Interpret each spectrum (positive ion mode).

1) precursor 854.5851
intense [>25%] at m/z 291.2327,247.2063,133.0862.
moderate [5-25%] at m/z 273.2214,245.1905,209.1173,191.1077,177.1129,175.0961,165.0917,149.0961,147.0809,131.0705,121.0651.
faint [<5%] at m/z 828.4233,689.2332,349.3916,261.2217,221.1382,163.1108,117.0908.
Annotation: Tentatively CCCCCCCCCc1ccc(OCCOCCOCCOCCOCCOCCOCCOCCOCCOCCOCCOCCOCCOCCO)cc1 or a related isomer (C43H80O15, [M+NH4]+). Class: Phenol ethers. RT = 6.2 min.
Fragment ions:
- m/z 117.0908 C6H13O2+
- m/z 121.0651 C8H9O+
- m/z 131.0705 C6H11O3+
- m/z 133.0862 C6H13O3+
- m/z 147.0809 C10H11O+
- m/z 149.0961 C10H13O+
- m/z 165.0917 C10H13O2+
- m/z 175.0961 C8H15O4+
- m/z 177.1129 C8H17O4+
- m/z 191.1077 C12H15O2+
- m/z 209.1173 C12H17O3+
- m/z 221.1382 C10H21O5+
- m/z 245.1905 C17H25O+
- m/z 247.2063 C17H27O+
- m/z 261.2217 C18H29O+
- m/z 273.2214 C19H29O+
- m/z 291.2327 C19H31O2+
Possible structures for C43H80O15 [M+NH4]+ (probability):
- CCCCCCCCCc1ccc(OCCOCCOCCOCCOCCOCCOCCOCCOCCOCCOCCOCCOCCOCCO)cc1: 0.23
- CCC(C)CCC(CC)c1ccc(OCCOCCOCCOCCOCCOCCOCCOCCOCCOCCOCCOCCOCCOCCO)cc1: 0.04
- CCCCCCC(C)(C)c1ccc(OCCOCCOCCOCCOCCOCCOCCOCCOCCOCCOCCOCCOCCOCCO)cc1: 0.03
- none of these: 0.70

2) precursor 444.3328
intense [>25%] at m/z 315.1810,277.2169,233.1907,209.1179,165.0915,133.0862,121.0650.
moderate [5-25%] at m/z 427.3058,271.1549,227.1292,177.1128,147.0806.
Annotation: [M+NH4]+ of C24H42O6, probably CC(C)(C)CC(C)(C)c1ccc(OCCOCCOCCOCCOCCO)cc1. Class: Benzene and substituted derivatives. RT = 6.3 min.
Fragment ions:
- m/z 121.0650 C8H9O+
- m/z 147.0806 C10H11O+
- m/z 165.0915 C10H13O2+
- m/z 209.1179 C12H17O3+
- m/z 227.1292 C12H19O4+
- m/z 233.1907 C16H25O+ (*CCOc1ccc(C(C)(C)CC(C)(C)C)cc1)
- m/z 271.1549 C14H23O5+
- m/z 315.1810 C16H27O6+ (*c1ccc(OCCOCCOCCOCCOCCO)cc1)
- m/z 427.3058 C24H43O6+
Possible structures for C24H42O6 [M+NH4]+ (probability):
- CC(C)(C)CC(C)(C)c1ccc(OCCOCCOCCOCCOCCO)cc1: 0.71
- CCCCCC(C)(C)c1ccc(OCCOCCOCCOCCOCCO)cc1: 0.04
- none of these: 0.25

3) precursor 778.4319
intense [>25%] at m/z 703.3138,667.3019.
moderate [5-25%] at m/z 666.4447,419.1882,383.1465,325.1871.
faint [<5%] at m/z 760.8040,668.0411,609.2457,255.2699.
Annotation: Tentative composition C48H60NO8+. This scan alone may not settle the call. Much of the strong signal is not assigned to this ion. RT = 6.3 min

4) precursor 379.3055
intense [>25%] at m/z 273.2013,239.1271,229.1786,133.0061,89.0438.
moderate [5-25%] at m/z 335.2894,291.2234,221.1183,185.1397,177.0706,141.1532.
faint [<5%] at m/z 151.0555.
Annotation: Composition C20H43O6+; not identified further. This scan alone may not settle the call. Much of the strong signal is not assigned to this ion. RT = 6.3 min

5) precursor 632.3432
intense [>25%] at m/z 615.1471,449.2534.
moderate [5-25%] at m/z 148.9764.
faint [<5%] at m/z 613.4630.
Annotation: C34H50NO10+; most likely C34H46O10 as [M+NH4]+. No structure assigned. Class: Benzene and substituted derivatives. This scan alone may not settle the call. RT = 6.3 min.
Fragment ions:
- m/z 449.2534 C25H37O7+
Possible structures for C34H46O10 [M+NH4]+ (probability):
- O=C(CCCCCCCCCCC(=O)OCCOCCOC(=O)c1ccccc1)OCCOCCOC(=O)c1ccccc1 (in silico): 0.17
- none of these: 0.83

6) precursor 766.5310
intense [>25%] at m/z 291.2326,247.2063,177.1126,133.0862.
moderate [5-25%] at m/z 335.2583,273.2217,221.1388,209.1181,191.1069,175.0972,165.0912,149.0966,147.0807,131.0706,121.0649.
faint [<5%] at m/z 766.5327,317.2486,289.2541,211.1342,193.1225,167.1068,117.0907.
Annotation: Tentatively CCCCCCCCCc1ccc(OCCOCCOCCOCCOCCOCCOCCOCCOCCOCCOCCOCCO)cc1 or a related isomer (C39H72O13, [M+NH4]+). Class: Phenol ethers. RT = 6.3 min.
Fragment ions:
- m/z 121.0649 C8H9O+
- m/z 131.0706 C6H11O3+
- m/z 133.0862 C6H13O3+
- m/z 147.0807 C10H11O+
- m/z 149.0966 C10H13O+
- m/z 165.0912 C10H13O2+
- m/z 175.0972 C8H15O4+
- m/z 177.1126 C8H17O4+
- m/z 191.1069 C12H15O2+
- m/z 209.1181 C12H17O3+
- m/z 221.1388 C10H21O5+
- m/z 247.2063 C17H27O+
- m/z 273.2217 C19H29O+
- m/z 291.2326 C19H31O2+
- m/z 335.2583 C21H35O3+
- m/z 766.5327 C39H76NO13+ precursor
Possible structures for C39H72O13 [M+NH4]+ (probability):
- CCCCCCCCCc1ccc(OCCOCCOCCOCCOCCOCCOCCOCCOCCOCCOCCOCCO)cc1: 0.36
- CCC(C)CCC(CC)c1ccc(OCCOCCOCCOCCOCCOCCOCCOCCOCCOCCOCCOCCO)cc1: 0.04
- CCCCCCC(C)(C)c1ccc(OCCOCCOCCOCCOCCOCCOCCOCCOCCOCCOCCOCCO)cc1: 0.03
- none of these: 0.57

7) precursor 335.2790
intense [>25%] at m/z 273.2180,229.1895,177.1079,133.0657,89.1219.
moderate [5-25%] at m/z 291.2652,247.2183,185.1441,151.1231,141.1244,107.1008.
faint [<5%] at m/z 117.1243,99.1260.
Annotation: Composition C18H39O5+; not identified further. This scan alone may not settle the call. Much of the strong signal is not assigned to this ion. RT = 6.4 min

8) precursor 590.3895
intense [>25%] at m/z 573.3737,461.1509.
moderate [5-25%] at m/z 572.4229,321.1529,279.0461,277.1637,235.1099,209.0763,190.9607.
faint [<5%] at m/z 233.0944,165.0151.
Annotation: Composition C30H56NO10+; not identified further. This scan alone may not settle the call. Much of the strong signal is not assigned to this ion. RT = 6.4 min

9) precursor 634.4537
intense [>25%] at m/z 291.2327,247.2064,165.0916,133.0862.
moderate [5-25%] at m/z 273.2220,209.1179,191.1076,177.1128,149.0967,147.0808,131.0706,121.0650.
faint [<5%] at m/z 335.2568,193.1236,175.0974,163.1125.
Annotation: Tentatively Nonoxynol-9, CCCCCCCCCc1ccc(OCCOCCOCCOCCOCCOCCOCCOCCOCCO)cc1 (C33H60O10, [M+NH4]+). Class: Phenol ethers. RT = 6.5 min.
Fragment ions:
- m/z 121.0650 C8H9O+
- m/z 131.0706 C6H11O3+
- m/z 133.0862 C6H13O3+
- m/z 147.0808 C10H11O+
- m/z 149.0967 C10H13O+
- m/z 163.1125 C11H15O+
- m/z 165.0916 C10H13O2+
- m/z 177.1128 C8H17O4+
- m/z 191.1076 C12H15O2+
- m/z 209.1179 C12H17O3+
- m/z 247.2064 C17H27O+
- m/z 273.2220 C19H29O+
- m/z 291.2327 C19H31O2+
Possible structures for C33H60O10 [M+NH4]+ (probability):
- Nonoxynol-9, CCCCCCCCCc1ccc(OCCOCCOCCOCCOCCOCCOCCOCCOCCO)cc1: 0.52
- CCC(C)CCC(CC)c1ccc(OCCOCCOCCOCCOCCOCCOCCOCCOCCO)cc1: 0.07
- CCC(C)CC(C)(CC)c1ccc(OCCOCCOCCOCCOCCOCCOCCOCCOCCO)cc1: 0.06
- CCCCCCC(C)(C)c1ccc(OCCOCCOCCOCCOCCOCCOCCOCCOCCO)cc1: 0.05
- none of these: 0.30

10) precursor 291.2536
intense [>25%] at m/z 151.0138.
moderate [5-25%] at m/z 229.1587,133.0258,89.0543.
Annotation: Composition C16H35O4+; not identified further. This scan alone may not settle the call. Much of the strong signal is not assigned to this ion. RT = 6.6 min

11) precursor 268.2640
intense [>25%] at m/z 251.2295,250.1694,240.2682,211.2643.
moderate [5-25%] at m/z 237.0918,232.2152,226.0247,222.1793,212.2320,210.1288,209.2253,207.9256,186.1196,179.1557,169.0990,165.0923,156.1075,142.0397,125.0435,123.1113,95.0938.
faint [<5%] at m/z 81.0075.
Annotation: Tentative composition C17H34NO+. This scan alone may not settle the call. Much of the strong signal is not assigned to this ion. RT = 6.6 min

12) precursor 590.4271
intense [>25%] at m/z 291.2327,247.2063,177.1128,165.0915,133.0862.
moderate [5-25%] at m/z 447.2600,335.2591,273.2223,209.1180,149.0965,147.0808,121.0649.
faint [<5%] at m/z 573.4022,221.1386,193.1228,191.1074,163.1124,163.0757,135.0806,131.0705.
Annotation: Tentatively CCCCCCCCCc1ccc(OCCOCCOCCOCCOCCOCCOCCOCCO)cc1 or a related isomer (C31H56O9, [M+NH4]+). RT = 6.6 min.
Fragment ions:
- m/z 121.0649 C8H9O+
- m/z 131.0705 C6H11O3+
- m/z 147.0808 C10H11O+
- m/z 149.0965 C10H13O+
- m/z 165.0915 C10H13O2+
- m/z 191.1074 C12H15O2+
- m/z 209.1180 C12H17O3+
- m/z 247.2063 C17H27O+
- m/z 273.2223 C19H29O+
- m/z 291.2327 C19H31O2+
- m/z 447.2600 C22H39O9+
Possible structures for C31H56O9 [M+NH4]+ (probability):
- CCCCCCCCCc1ccc(OCCOCCOCCOCCOCCOCCOCCOCCO)cc1: 0.32
- CCCCCCC(C)(C)c1ccc(OCCOCCOCCOCCOCCOCCOCCOCCO)cc1: 0.06
- CCC(C)CCC(CC)c1ccc(OCCOCCOCCOCCOCCOCCOCCOCCO)cc1: 0.04
- CCCCC(CCCC)c1ccc(OCCOCCOCCOCCOCCOCCOCCOCCO)cc1: 0.04
- CCCCCC(C)(CC)c1ccc(OCCOCCOCCOCCOCCOCCOCCOCCO)cc1: 0.03
- none of these: 0.51

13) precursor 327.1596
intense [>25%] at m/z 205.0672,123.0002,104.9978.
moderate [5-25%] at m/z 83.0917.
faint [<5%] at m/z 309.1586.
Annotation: Tentative composition C20H23O4+. Much of the strong signal is not assigned to this ion. RT = 6.6 min

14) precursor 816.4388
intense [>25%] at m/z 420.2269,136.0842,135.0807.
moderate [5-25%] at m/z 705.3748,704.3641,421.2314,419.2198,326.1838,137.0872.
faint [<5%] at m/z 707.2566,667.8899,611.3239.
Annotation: Tentative composition C51H60NO8+. What was isolated is the M+2 isotope of that ion. RT = 6.6 min

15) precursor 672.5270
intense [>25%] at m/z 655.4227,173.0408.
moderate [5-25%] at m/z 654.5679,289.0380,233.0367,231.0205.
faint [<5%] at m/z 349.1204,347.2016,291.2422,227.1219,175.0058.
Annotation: Composition C34H74NO11+; not identified further. This scan alone may not settle the call. Much of the strong signal is not assigned to this ion. RT = 6.7 min

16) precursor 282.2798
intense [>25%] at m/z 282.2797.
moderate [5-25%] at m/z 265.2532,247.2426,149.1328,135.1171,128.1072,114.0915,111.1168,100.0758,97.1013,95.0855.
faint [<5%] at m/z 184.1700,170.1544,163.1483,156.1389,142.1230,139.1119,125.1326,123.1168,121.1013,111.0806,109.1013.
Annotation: Tentatively the lipid FA 18:1 amide (C18H35NO, [M+H]+). RT = 6.7 min.
Fragment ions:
- m/z 95.0855 C7H11+
- m/z 97.1013 C7H13+
- m/z 100.0758 C5H10NO+
- m/z 109.1013 C8H13+
- m/z 111.0806 C7H11O+
- m/z 111.1168 C8H15+
- m/z 114.0915 C6H12NO+
- m/z 121.1013 C9H13+
- m/z 123.1168 C9H15+
- m/z 125.1326 C9H17+
- m/z 128.1072 C7H14NO+
- m/z 135.1171 C10H15+
- m/z 139.1119 C9H15O+
- m/z 142.1230 C8H16NO+
- m/z 149.1328 C11H17+
- m/z 156.1389 C9H18NO+
- m/z 170.1544 C10H20NO+
- m/z 184.1700 C11H22NO+
- m/z 247.2426 C18H31+
- m/z 265.2532 C18H33O+
- m/z 282.2797 C18H36NO+ precursor

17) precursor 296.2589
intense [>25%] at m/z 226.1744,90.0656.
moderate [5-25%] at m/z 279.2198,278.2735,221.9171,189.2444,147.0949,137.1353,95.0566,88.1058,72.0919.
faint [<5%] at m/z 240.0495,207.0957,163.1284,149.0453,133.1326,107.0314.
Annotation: Tentative composition C18H34NO2+. Much of the strong signal is not assigned to this ion. RT = 6.7 min

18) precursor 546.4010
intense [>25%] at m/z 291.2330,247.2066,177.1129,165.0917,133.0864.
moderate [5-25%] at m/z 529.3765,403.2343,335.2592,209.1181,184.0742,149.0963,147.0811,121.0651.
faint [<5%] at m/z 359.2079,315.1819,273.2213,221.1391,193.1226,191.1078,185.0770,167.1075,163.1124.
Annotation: Tentatively CCCCCCCCCc1ccc(OCCOCCOCCOCCOCCOCCOCCO)cc1 or a related isomer (C29H52O8, [M+NH4]+). RT = 6.7 min.
Fragment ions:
- m/z 121.0651 C8H9O+
- m/z 147.0811 C10H11O+
- m/z 149.0963 C10H13O+
- m/z 163.1124 C11H15O+
- m/z 165.0917 C10H13O2+
- m/z 209.1181 C12H17O3+
- m/z 247.2066 C17H27O+
- m/z 273.2213 C19H29O+
- m/z 291.2330 C19H31O2+
- m/z 315.1819 C16H27O6+
- m/z 403.2343 C20H35O8+
- m/z 529.3765 C29H53O8+
Possible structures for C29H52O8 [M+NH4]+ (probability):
- CCCCCCCCCc1ccc(OCCOCCOCCOCCOCCOCCOCCO)cc1: 0.21
- CCCCCCC(C)(C)c1ccc(OCCOCCOCCOCCOCCOCCOCCO)cc1: 0.17
- none of these: 0.62

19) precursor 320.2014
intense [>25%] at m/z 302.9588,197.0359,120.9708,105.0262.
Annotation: Tentative composition C22H26NO+. This scan alone may not settle the call. Much of the strong signal is not assigned to this ion. RT = 6.8 min

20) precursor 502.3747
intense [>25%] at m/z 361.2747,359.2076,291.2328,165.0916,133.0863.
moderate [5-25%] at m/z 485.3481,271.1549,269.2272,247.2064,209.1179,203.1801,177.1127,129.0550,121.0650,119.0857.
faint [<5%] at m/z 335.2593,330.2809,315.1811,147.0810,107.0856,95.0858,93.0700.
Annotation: Composition C27H52NO7+; not identified further. RT = 6.8 min.
Fragment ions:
- m/z 119.0857 C9H11+
- m/z 121.0650 C8H9O+
- m/z 129.0550 C6H9O3+
- m/z 147.0810 C10H11O+
- m/z 165.0916 C10H13O2+
- m/z 203.1801 C15H23+
- m/z 209.1179 C12H17O3+
- m/z 247.2064 C17H27O+
- m/z 269.2272 C20H29+
- m/z 271.1549 C14H23O5+
- m/z 315.1811 C16H27O6+
- m/z 359.2076 C18H31O7+
- m/z 485.3481 C27H49O7+

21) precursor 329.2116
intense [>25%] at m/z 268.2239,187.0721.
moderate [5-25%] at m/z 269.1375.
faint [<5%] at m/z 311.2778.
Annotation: Composition C21H29O3+; not identified further. This scan alone may not settle the call. Much of the strong signal is not assigned to this ion. RT = 6.8 min

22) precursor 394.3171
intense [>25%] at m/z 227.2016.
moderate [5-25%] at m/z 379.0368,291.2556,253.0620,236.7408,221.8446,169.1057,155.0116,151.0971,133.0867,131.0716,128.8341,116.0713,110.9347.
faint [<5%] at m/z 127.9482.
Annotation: Composition C20H44NO6+; not identified further. RT = 6.8 min

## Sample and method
Organism: Homo sapiens
Mass spectrometer: LTQ Orbitrap Velos
Material: cells
Strain: HEK293T-ACE2
Treatment: SARS-CoV-2 infection (USA-WA1/2020)
Data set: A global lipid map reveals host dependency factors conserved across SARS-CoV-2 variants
